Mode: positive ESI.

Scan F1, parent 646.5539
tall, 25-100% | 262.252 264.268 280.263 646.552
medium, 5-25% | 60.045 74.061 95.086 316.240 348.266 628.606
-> Fragments with one fitting formula: 95.086 C7H11+, 74.061 C3H8NO+. Formula: undetermined. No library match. Retention 974 s.

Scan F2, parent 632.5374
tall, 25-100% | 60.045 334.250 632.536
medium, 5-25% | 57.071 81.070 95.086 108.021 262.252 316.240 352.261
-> Fragments with one fitting formula: 95.086 C7H11+, 81.070 C6H9+, 60.045 C2H6NO+. Formula: undetermined. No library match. Retention 973 s.

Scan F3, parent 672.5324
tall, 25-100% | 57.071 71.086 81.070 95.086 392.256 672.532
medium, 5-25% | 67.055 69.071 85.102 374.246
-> Fragments with one fitting formula: 95.086 C7H11+, 85.102 C6H13+, 81.070 C6H9+, 71.086 C5H11+, 69.071 C5H9+, 67.055 C5H7+. Formula: undetermined. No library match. Retention 970 s.

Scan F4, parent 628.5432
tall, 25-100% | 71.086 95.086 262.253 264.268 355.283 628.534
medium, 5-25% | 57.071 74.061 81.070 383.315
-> Fragments with one fitting formula: 95.086 C7H11+, 81.070 C6H9+, 74.061 C3H8NO+, 71.086 C5H11+. Formula: undetermined. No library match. Retention 973 s.

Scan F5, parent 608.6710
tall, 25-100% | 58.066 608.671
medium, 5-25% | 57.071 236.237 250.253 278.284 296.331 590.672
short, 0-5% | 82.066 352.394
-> Best ion formula, uncertain: C41H86NO+. A better scan would help confirm this. Confidence 0.70. Retention 975 s.
Annotated peaks: m/z 608.671 C41H86NO+ (precursor); m/z 352.394 C24H50N+; m/z 58.066 C3H8N+; m/z 57.071 C4H9+

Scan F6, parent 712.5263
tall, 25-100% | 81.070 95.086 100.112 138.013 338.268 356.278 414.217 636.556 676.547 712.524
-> Fragments with one fitting formula: 100.112 C6H14N+, 95.086 C7H11+, 81.070 C6H9+. Formula: undetermined. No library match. Retention 972 s.

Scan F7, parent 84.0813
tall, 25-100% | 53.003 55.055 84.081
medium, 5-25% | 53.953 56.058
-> Best ion formula, uncertain: C5H10N+. Confidence 0.85. Retention 975 s.
Annotated peaks: m/z 84.081 C5H10N+ (precursor); m/z 55.055 C4H7+ loss of CH3N

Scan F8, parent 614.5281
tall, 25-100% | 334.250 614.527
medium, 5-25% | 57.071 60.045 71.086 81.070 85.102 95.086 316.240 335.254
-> Fragments with one fitting formula: 95.086 C7H11+, 85.102 C6H13+, 81.070 C6H9+, 71.086 C5H11+. Formula candidates: C36H73NO4P+ (score 0.10, explains 75%). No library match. Retention 976 s.

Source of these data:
Source: Homo sapiens
Acquired on: Q-Exactive MS
Study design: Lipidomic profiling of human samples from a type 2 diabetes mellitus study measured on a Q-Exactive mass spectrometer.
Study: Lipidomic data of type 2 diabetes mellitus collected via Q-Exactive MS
